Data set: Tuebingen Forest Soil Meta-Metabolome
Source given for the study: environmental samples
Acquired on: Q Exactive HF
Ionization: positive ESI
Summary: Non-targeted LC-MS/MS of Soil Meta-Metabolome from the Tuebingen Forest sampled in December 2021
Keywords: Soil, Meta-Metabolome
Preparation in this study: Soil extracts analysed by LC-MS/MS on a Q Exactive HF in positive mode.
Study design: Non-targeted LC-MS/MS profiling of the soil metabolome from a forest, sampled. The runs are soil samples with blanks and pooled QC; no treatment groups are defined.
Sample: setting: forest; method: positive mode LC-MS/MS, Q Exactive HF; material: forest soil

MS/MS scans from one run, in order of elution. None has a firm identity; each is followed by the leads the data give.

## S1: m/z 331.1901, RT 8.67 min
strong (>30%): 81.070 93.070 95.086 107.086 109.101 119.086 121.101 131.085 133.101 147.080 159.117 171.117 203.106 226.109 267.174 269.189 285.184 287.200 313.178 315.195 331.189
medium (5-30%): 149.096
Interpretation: Losses from the precursor: CO2 to 287.200, CH2O2 to 285.184, CH2O2 + H2O to 267.174. Low-mass fragments fit 171.117 C13H15+, 149.096 C10H13O+, 119.086 C9H11+, 109.101 C8H13+, 107.086 C8H11+, 95.086 C7H11+, 93.070 C7H9+, 81.070 C6H9+.

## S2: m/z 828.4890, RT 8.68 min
strong (>30%): 120.081 [C8H10N+] 180.102 [C10H14NO2+] 228.102 [C14H14NO2+] 256.096 [C15H14NO3+] 324.144 [C16H22NO6+]
medium (5-30%): 67.055 [C5H7+] 74.097 [C4H12N+] 81.070 [C6H9+] 86.097 [C5H12N+] 95.086 [C7H11+] 107.086 [C8H11+] 109.029 [C6H5O2+] 109.101 [C8H13+] 121.101 127.039 [C6H7O3+] 133.101 206.081 [C11H12NO3+] 229.105 246.112 [C14H16NO3+] 264.123 [C14H18NO4+] 288.123 [C16H18NO4+] 306.133 [C16H20NO5+]
Interpretation: Ion formula probably C46H70NO12+.

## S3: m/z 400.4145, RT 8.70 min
strong (>30%): 147.044 382.404 [C25H52NO+]
medium (5-30%): 57.071 [C4H9+] 69.070 [C5H9+] 71.086 [C5H11+] 74.097 [C4H12N+] 81.070 [C6H9+] 83.086 [C6H11+] 85.102 [C6H13+] 93.070 [C7H9+] 95.086 [C7H11+] 100.112 [C6H14N+] 107.086 [C8H11+] 109.101 [C8H13+] 119.049 121.101 187.112 217.843 235.024 364.394 [C25H50N+] 383.408 400.415 [C25H54NO2+ precursor]
Interpretation: Ion formula probably C25H54NO2+.

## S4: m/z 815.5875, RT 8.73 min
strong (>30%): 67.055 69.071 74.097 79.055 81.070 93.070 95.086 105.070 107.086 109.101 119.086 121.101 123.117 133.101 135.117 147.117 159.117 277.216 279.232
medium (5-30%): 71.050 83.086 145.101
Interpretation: Low-mass fragments fit 119.086 C9H11+, 109.101 C8H13+, 107.086 C8H11+, 105.070 C8H9+, 95.086 C7H11+, 93.070 C7H9+, 83.086 C6H11+, 81.070 C6H9+, 71.050 C4H7O+.

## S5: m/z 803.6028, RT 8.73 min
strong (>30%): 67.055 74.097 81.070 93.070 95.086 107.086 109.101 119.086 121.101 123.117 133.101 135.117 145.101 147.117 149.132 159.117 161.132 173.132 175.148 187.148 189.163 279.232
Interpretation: Low-mass fragments fit 173.132 C13H17+, 161.132 C12H17+, 149.132 C11H17+, 119.086 C9H11+, 109.101 C8H13+, 107.086 C8H11+, 95.086 C7H11+, 93.070 C7H9+, 81.070 C6H9+.

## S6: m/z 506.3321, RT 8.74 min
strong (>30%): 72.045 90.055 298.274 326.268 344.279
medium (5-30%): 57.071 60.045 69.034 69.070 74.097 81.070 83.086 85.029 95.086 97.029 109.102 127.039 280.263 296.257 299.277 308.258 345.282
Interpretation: Losses from the precursor: C6H10O5 to 344.279, C6H12O6 to 326.268. Candidate ion formulas, none certain: C25H48NO9+ 0.75. Assuming C25H48NO9+: peaks explained: 344.279 C19H38NO4+, 326.268 C19H36NO3+, 308.258 C19H34NO2+, 298.274 C18H36NO2+, 280.263 C18H34NO+, 127.039 C6H7O3+, 109.102 C8H13+, 97.029 C5H5O2+, 95.086 C7H11+, 85.029 C4H5O2+, 83.086 C6H11+, 81.070 C6H9+, 69.070 C5H9+, 69.034 C4H5O+, 57.071 C4H9+.

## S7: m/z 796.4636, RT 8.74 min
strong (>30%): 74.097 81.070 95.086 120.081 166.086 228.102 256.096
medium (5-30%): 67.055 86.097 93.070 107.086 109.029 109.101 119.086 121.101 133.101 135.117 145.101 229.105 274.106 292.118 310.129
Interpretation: Low-mass fragments fit 120.081 C8H10N+, 119.086 C9H11+, 109.101 C8H13+, 109.029 C6H5O2+, 107.086 C8H11+, 95.086 C7H11+, 93.070 C7H9+, 86.097 C5H12N+, 81.070 C6H9+, 74.097 C4H12N+. Commonly read as 120.081 (phenylalanine immonium), 86.097 (leucine or isoleucine immonium), though other structures fit.

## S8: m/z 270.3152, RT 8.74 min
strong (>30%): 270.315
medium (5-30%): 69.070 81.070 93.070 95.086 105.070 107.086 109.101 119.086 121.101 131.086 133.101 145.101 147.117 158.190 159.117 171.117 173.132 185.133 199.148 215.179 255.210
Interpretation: Ion formula C18H40N+; adduct and structure open. A better scan would help confirm this.
